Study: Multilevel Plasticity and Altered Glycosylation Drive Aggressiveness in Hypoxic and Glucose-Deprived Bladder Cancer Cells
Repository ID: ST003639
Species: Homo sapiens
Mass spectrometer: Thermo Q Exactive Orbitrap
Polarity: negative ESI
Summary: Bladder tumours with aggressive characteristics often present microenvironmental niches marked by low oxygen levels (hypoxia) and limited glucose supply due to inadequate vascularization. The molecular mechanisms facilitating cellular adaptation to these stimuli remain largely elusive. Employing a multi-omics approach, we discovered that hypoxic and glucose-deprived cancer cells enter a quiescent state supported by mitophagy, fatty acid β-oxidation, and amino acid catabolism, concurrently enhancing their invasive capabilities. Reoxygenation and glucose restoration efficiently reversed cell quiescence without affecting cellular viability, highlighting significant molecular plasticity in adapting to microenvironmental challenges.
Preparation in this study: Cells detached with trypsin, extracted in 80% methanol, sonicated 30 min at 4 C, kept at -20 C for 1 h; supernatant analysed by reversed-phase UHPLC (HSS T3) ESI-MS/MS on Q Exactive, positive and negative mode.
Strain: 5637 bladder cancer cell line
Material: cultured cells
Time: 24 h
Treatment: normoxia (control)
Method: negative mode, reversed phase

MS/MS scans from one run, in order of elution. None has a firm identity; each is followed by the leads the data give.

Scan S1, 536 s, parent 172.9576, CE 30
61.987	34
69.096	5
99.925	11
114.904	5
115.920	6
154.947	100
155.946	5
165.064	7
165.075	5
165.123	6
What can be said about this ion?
Reads as inorganic or metal-containing ion. (p = 0.80)

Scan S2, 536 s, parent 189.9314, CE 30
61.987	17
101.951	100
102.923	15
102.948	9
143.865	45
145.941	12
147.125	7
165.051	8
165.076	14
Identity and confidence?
Reads as inorganic or metal-containing ion. (p = 0.80)

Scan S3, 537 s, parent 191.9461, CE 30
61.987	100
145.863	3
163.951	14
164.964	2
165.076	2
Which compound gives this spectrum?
Reads as inorganic or metal-containing ion. (p = 0.80)

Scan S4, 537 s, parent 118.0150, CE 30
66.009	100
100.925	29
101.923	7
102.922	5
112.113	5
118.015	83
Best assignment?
Ion formula C3H4NO4-; adduct and structure open. A better scan would help confirm this. The spectrum may be mixed.

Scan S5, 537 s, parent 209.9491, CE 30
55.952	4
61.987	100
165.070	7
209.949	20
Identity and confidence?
Reads as inorganic or metal-containing ion. A better scan would help confirm this. (p = 0.78)

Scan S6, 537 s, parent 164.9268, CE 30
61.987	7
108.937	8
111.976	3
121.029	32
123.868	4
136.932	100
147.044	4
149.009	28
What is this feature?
Reads as inorganic or metal-containing ion. (p = 0.80)

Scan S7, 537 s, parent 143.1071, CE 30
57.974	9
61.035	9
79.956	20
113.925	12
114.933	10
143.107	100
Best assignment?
Reads as inorganic or metal-containing ion. A better scan would help confirm this. (p = 0.78)

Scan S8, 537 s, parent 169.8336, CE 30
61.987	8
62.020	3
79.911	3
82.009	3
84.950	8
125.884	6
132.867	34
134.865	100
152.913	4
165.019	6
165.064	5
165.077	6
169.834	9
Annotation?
Reads as inorganic or metal-containing ion. (p = 0.80)

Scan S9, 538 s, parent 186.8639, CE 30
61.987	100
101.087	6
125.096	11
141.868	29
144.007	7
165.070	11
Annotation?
Reads as inorganic or metal-containing ion. (p = 0.80) The spectrum may be mixed.

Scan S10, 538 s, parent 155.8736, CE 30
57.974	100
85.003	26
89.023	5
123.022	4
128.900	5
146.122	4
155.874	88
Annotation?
Reads as inorganic or metal-containing ion. (p = 0.80)

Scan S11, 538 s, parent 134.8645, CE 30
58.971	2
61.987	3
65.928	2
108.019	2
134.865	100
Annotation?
Reads as inorganic or metal-containing ion. (p = 0.65) The spectrum may be mixed.

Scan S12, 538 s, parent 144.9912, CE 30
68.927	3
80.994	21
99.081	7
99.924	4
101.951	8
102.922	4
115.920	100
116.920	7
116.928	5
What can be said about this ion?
Reads as inorganic or metal-containing ion. (p = 0.80)

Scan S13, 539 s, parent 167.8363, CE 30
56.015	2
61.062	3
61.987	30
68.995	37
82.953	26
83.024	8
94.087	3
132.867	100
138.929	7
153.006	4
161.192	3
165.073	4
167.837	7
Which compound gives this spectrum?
Reads as inorganic or metal-containing ion. (p = 0.80)

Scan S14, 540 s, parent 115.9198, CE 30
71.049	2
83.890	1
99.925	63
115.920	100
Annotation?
Reads as inorganic or metal-containing ion. A better scan would help confirm this. (p = 0.78)

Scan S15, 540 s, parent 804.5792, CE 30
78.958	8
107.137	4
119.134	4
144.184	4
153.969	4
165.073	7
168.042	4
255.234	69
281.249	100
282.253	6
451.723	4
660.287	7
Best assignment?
Ion formula C43H83NO10P-; adduct and structure open. A better scan would help confirm this.

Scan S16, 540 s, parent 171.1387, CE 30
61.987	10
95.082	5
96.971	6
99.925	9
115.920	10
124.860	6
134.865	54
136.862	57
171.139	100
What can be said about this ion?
Reads as inorganic or metal-containing ion. (p = 0.80) The spectrum may be mixed.

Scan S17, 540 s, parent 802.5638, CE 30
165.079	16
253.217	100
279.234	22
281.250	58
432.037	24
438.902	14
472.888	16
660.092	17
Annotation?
Ion formula C43H81NO10P-; adduct and structure open. A better scan would help confirm this.

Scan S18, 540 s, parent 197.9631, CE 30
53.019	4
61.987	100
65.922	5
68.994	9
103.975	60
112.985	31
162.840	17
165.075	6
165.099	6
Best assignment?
Probably not a sample metabolite as such: salt cluster ion, C2NO5F3Na-. (p = 0.97)

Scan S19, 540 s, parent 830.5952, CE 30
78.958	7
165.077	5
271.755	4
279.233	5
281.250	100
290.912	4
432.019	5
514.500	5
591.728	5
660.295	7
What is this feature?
Best ion formula, uncertain: C45H85NO10P-. A better scan would help confirm this.

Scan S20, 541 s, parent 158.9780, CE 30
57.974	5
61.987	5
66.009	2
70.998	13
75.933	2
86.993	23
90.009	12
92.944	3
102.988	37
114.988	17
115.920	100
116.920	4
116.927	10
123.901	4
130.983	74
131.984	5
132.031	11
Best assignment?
Reads as inorganic or metal-containing ion. (p = 0.80)

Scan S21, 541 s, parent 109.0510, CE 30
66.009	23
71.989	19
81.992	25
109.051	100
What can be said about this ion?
Best ion formula, uncertain: C3H9O4-.

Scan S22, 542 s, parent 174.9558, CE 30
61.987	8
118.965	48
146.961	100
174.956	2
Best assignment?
Probably not a sample metabolite as such: calcium adduct ion, CaC3H3O6-. (p = 0.89)
